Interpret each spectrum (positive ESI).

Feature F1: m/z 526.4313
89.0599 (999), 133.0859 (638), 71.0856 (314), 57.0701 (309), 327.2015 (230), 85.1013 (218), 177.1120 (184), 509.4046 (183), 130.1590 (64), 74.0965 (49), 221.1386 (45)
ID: [M+NH4]+ of C27H56O8; a weak lead is CCCCCCCCCCCCCOCCOCCOCCOCCOCCOCCOCCO or something close to it. Class: Organooxygen compounds. RT = 647 s.
Ranked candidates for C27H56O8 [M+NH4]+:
CCCCCCCCCCCCCOCCOCCOCCOCCOCCOCCOCCO, p=69%
CC(C)CCCCCCCCCCOCCOCCOCCOCCOCCOCCOCCO, p=4%
not listed, p=27%
Assigned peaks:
57.0701 = C4H9+
71.0856 = C5H11+
85.1013 = C6H13+
327.2015 = C14H31O8+
509.4046 = C27H57O8+ (loss of NH3)

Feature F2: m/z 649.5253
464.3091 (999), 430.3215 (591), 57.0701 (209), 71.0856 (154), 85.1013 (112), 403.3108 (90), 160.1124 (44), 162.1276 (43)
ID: Low-mass fragments fit 85.1013 C6H13+, 71.0856 C5H11+, 57.0701 C4H9+. RT = 652 s

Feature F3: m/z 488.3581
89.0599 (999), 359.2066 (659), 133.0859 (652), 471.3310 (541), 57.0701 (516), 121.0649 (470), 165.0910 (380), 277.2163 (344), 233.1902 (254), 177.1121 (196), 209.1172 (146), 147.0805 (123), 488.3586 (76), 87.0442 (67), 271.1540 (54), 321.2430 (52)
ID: Likely CC(C)(C)CC(C)(C)c1ccc(OCCOCCOCCOCCOCCOCCO)cc1 (C26H46O7, [M+NH4]+). Class: Benzene and substituted derivatives. RT = 661 s.
Ranked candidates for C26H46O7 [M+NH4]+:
CC(C)(C)CC(C)(C)c1ccc(OCCOCCOCCOCCOCCOCCO)cc1, p=78%
not listed, p=22%
Assigned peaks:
57.0701 = C4H9+ (piece *C(C)(C)C)
87.0442 = C4H7O2+
121.0649 = C8H9O+
147.0805 = C10H11O+
165.0910 = C10H13O2+
209.1172 = C12H17O3+
233.1902 = C16H25O+ (piece *CCOc1ccc(C(C)(C)CC(C)(C)C)cc1)
271.1540 = C14H23O5+
359.2066 = C18H31O7+ (piece *c1ccc(OCCOCCOCCOCCOCCOCCO)cc1)
471.3310 = C26H47O7+ (loss of NH3)
488.3586 = C26H50NO7+ precursor

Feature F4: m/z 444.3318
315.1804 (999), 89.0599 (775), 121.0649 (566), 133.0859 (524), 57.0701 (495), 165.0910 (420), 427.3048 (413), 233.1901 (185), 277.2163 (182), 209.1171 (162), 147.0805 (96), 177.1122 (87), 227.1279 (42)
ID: Likely CC(C)(C)CC(C)(C)c1ccc(OCCOCCOCCOCCOCCO)cc1 (C24H42O6, [M+NH4]+). Class: Benzene and substituted derivatives. RT = 661 s.
Ranked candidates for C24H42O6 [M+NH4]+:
CC(C)(C)CC(C)(C)c1ccc(OCCOCCOCCOCCOCCO)cc1, p=77%
not listed, p=23%
Assigned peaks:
57.0701 = C4H9+ (piece *C(C)(C)C)
121.0649 = C8H9O+
147.0805 = C10H11O+
165.0910 = C10H13O2+
209.1171 = C12H17O3+
227.1279 = C12H19O4+
233.1901 = C16H25O+ (piece *CCOc1ccc(C(C)(C)CC(C)(C)C)cc1)
315.1804 = C16H27O6+ (piece *c1ccc(OCCOCCOCCOCCOCCO)cc1)
427.3048 = C24H43O6+ (loss of NH3)

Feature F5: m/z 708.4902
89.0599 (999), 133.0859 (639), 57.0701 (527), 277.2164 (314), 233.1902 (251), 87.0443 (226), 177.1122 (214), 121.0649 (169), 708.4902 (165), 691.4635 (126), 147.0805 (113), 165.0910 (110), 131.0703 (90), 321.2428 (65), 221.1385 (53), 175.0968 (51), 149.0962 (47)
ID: Tentatively Octoxynol-11, CC(C)(C)CC(C)(C)c1ccc(OCCOCCOCCOCCOCCOCCOCCOCCOCCOCCOCCO)cc1 (C36H66O12, [M+NH4]+). Class: Benzene and substituted derivatives. RT = 662 s.
Ranked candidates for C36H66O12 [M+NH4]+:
Octoxynol-11, CC(C)(C)CC(C)(C)c1ccc(OCCOCCOCCOCCOCCOCCOCCOCCOCCOCCOCCO)cc1, p=65%
CCCCCCCCc1ccc(OCCOCCOCCOCCOCCOCCOCCOCCOCCOCCOCCO)cc1, p=3%
not listed, p=32%
Assigned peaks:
57.0701 = C4H9+
87.0443 = C4H7O2+
89.0599 = C4H9O2+
121.0649 = C8H9O+
131.0703 = C6H11O3+
133.0859 = C6H13O3+
147.0805 = C10H11O+
149.0962 = C10H13O+
165.0910 = C10H13O2+
175.0968 = C8H15O4+
177.1122 = C8H17O4+
221.1385 = C10H21O5+
233.1902 = C16H25O+
277.2164 = C18H29O2+
321.2428 = C20H33O3+
691.4635 = C36H67O12+ (loss of NH3)
708.4902 = C36H70NO12+ precursor

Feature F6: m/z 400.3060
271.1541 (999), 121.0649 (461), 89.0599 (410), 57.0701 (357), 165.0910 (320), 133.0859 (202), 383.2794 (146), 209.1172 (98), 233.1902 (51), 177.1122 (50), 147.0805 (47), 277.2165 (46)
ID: Likely Triton X-45(n=4), CC(C)(C)CC(C)(C)c1ccc(OCCOCCOCCOCCO)cc1 (C22H38O5, [M+NH4]+). Class: Benzene and substituted derivatives. RT = 663 s.
Ranked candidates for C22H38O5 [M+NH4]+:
Triton X-45(n=4), CC(C)(C)CC(C)(C)c1ccc(OCCOCCOCCOCCO)cc1, p=80%
not listed, p=20%
Assigned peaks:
57.0701 = C4H9+ (piece *C(C)(C)C)
121.0649 = C8H9O+
147.0805 = C10H11O+
165.0910 = C10H13O2+
209.1172 = C12H17O3+
271.1541 = C14H23O5+ (piece *c1ccc(OCCOCCOCCOCCO)cc1)
383.2794 = C22H39O5+ (loss of NH3)

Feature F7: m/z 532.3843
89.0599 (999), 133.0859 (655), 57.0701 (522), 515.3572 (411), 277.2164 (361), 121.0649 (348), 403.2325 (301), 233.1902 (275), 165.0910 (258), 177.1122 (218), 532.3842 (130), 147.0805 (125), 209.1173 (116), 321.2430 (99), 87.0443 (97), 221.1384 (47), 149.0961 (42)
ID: Likely CC(C)(C)CC(C)(C)c1ccc(OCCOCCOCCOCCOCCOCCOCCO)cc1 (C28H50O8, [M+NH4]+). Class: Benzene and substituted derivatives. RT = 663 s.
Ranked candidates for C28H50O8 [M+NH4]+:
CC(C)(C)CC(C)(C)c1ccc(OCCOCCOCCOCCOCCOCCOCCO)cc1, p=75%
not listed, p=25%
Assigned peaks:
57.0701 = C4H9+ (piece *C(C)(C)C)
87.0443 = C4H7O2+
121.0649 = C8H9O+
147.0805 = C10H11O+
149.0961 = C10H13O+
165.0910 = C10H13O2+
209.1173 = C12H17O3+
233.1902 = C16H25O+ (piece *CCOc1ccc(C(C)(C)CC(C)(C)C)cc1)
277.2164 = C18H29O2+ (piece *CCOCCOc1ccc(C(C)(C)CC(C)(C)C)cc1)
403.2325 = C20H35O8+ (piece *c1ccc(OCCOCCOCCOCCOCCOCCOCCO)cc1)
515.3572 = C28H51O8+ (loss of NH3)
532.3842 = C28H54NO8+ precursor

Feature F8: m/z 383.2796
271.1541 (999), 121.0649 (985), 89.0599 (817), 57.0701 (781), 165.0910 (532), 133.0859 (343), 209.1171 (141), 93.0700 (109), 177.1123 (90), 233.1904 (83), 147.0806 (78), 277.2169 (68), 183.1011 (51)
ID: Likely Triton X-45(n=4), CC(C)(C)CC(C)(C)c1ccc(OCCOCCOCCOCCO)cc1 (C22H38O5, [M+H]+). Class: Benzene and substituted derivatives. RT = 664 s.
Ranked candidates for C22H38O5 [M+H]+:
Triton X-45(n=4), CC(C)(C)CC(C)(C)c1ccc(OCCOCCOCCOCCO)cc1, p=77%
not listed, p=23%
Assigned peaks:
57.0701 = C4H9+ (piece *C(C)(C)C)
93.0700 = C7H9+
121.0649 = C8H9O+
147.0806 = C10H11O+
165.0910 = C10H13O2+
183.1011 = C10H15O3+
209.1171 = C12H17O3+
233.1904 = C16H25O+ (piece *CCOc1ccc(C(C)(C)CC(C)(C)C)cc1)
271.1541 = C14H23O5+ (piece *c1ccc(OCCOCCOCCOCCO)cc1)
277.2169 = C18H29O2+ (piece *CCOCCOc1ccc(C(C)(C)CC(C)(C)C)cc1)

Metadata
Study organism: Cyanobacteria
MS platform: Q Exactive
Preparation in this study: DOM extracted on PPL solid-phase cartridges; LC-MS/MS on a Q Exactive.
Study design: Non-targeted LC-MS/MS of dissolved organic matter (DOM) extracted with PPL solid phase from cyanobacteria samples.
Extract: PPL solid phase extraction
Material: dissolved organic matter PPL extract
Project: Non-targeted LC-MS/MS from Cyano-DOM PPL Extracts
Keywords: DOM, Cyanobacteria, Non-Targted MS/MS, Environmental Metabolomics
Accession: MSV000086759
